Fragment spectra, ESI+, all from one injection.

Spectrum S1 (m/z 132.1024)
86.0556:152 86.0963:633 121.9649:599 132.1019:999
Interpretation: Ion C6H14NO2+, likely [M+H]+ of C6H13NO2; structure open. It comes off at 9.7 min.

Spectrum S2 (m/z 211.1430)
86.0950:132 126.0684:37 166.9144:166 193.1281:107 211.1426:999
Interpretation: Best ion formula, uncertain: C11H19N2O2+. This scan alone may not settle the call. It comes off at 9.6 min.

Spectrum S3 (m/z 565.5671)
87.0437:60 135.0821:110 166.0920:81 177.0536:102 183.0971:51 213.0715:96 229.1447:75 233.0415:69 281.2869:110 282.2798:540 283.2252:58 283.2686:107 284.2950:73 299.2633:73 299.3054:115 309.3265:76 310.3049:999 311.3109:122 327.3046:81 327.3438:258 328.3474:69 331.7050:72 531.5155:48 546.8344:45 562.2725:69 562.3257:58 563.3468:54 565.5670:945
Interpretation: The ion is C36H73N2O2+. This scan alone may not settle the call. It comes off at 9.7 min.

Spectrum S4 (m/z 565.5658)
188.9043:41 197.1204:62 214.0792:58 229.1536:46 233.1213:72 237.0923:77 252.1308:56 269.1314:52 281.2850:70[C19H37O+] 282.2818:420[C18H36NO+] 283.2920:149 284.2581:75[C17H34NO2+] 295.1252:41 299.2994:110 300.2893:70[C18H38NO2+] 309.3252:85[C20H41N2+] 310.3123:535[C20H40NO+] 311.0963:62 311.3065:231[C19H39N2O+] 327.2925:46 327.3403:215[C20H43N2O+] 354.0928:46 375.2685:50 416.2578:53 521.9600:55 563.2984:81 563.3480:44 565.5629:999[C36H73N2O2+ (precursor)]
Interpretation: Best ion formula, uncertain: C36H73N2O2+. It comes off at 9.8 min.
Possible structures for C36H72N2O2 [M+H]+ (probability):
- N-[2-(hexadecanoylamino)ethyl]octadecanamide, CCCCCCCCCCCCCCCCCC(=O)NCCNC(=O)CCCCCCCCCCCCCCC 31%
- N-[4-(hexadecanoylamino)butyl]hexadecanamide, CCCCCCCCCCCCCCCC(=O)NCCCCNC(=O)CCCCCCCCCCCCCCC 13%
- something else 56%

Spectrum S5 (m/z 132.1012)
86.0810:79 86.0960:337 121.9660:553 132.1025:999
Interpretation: Ion C6H14NO2+, likely [M+H]+ of C6H13NO2; structure open. It comes off at 9.8 min.

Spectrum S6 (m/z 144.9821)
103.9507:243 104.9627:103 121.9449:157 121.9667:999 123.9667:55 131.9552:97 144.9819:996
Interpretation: Best ion formula, uncertain: C5H2N2NaS+. This scan alone may not settle the call. Much of the strong signal is not assigned to this ion. It comes off at 9.4 min.

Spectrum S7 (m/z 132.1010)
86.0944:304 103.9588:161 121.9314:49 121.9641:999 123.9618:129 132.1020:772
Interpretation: The ion is C6H14NO2+. This scan alone may not settle the call. Much of the strong signal is not assigned to this ion. It comes off at 9.9 min.

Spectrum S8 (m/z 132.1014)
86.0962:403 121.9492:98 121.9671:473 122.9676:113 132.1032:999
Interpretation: Ion C6H14NO2+, likely [M+H]+ of C6H13NO2; structure open. It comes off at 9.9 min.

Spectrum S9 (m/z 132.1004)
86.0975:810[C5H12N+ loss of CH2O2] 113.0395:53 121.9670:574 132.1015:999[C6H14NO2+ (precursor)]
Interpretation: Best ion formula, uncertain: C6H14NO2+. It comes off at 9.9 min.
Possible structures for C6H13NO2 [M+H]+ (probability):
- Isoleucine, CCC(C)C(N)C(=O)O 30%
- something else 70%

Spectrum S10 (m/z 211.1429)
100.0743:43[C5H10NO+ loss of C6H9NO] 114.0893:91[C6H12NO+ loss of C5H7NO] 123.0534:164[C6H7N2O+ loss of C5H12O] 194.1205:145 211.1445:999[C11H19N2O2+ (precursor)]
Interpretation: Ion C11H19N2O2+, likely [M+H]+ of C11H18N2O2; structure open. It comes off at 9.6 min.

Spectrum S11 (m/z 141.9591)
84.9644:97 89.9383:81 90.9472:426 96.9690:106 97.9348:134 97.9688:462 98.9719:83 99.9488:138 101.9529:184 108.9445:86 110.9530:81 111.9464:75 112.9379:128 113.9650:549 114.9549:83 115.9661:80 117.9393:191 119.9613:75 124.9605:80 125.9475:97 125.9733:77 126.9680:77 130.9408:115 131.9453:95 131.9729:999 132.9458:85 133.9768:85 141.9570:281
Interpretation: Likely inorganic or metal-containing ion. This scan alone may not settle the call. It comes off at 10.0 min.

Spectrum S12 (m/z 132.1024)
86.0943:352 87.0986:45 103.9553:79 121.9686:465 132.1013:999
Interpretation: The ion is C6H14NO2+. This scan alone may not settle the call. It comes off at 9.3 min.

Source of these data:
Organism or sample type: Staphylococcus epidermidis
MS platform: maXis
Setting: healthy human skin isolate
Material: bacterial culture supernatant extract
Extract: methanol
Medium: Tryptic Soy Broth
Study: Staphylococcus healthy skin isolates
